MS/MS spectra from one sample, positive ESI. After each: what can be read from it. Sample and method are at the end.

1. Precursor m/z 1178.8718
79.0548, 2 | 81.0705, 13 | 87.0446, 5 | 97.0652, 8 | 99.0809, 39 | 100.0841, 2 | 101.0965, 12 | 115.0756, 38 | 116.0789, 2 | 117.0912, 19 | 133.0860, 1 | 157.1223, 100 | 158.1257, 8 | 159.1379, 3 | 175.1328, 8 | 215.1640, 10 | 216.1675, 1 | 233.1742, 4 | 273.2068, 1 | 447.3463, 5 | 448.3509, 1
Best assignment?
By mass alone: 157.1223 C9H17O2+, 117.0912 C6H13O2+, 115.0756 C6H11O2+, 101.0965 C6H13O+, 99.0809 C6H11O+, 97.0652 C6H9O+, 81.0705 C6H9+. No confident formula. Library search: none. Elutes at 368 s.

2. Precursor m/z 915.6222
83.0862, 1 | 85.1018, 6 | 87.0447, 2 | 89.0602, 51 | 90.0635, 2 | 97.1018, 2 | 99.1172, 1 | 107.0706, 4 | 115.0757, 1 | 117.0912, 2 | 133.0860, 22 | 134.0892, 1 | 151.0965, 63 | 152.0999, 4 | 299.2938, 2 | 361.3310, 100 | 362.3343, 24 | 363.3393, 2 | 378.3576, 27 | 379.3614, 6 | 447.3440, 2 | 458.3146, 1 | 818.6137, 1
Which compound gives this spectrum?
By mass alone: 151.0965 C6H15O4+, 133.0860 C6H13O3+, 89.0602 C4H9O2+, 85.1018 C6H13+. No confident formula. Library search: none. Elutes at 370 s.

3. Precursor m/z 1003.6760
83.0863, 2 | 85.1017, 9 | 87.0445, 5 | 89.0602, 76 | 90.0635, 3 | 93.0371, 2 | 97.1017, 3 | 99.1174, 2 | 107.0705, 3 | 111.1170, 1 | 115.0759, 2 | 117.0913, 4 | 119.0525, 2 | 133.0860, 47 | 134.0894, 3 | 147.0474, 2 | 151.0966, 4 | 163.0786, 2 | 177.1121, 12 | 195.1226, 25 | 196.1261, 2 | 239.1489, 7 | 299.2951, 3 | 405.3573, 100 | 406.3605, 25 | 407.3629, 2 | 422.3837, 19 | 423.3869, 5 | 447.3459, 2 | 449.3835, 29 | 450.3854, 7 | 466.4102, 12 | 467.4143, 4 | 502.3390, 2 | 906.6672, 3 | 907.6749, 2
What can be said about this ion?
By mass alone: 133.0860 C6H13O3+, 89.0602 C4H9O2+, 85.1017 C6H13+. No confident formula. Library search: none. Elutes at 373 s.

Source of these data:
Organism listed for the study: Bike
Mass spectrometer: Q Exactive
Preparation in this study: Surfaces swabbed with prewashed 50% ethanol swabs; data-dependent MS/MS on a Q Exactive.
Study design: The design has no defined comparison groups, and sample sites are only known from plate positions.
Run details: extract: 50% ethanol swab; setting: bike and helmet surfaces; material: swab of bike, helmet or lock surface
Study: Wide MS Course Human Habitat Group 1
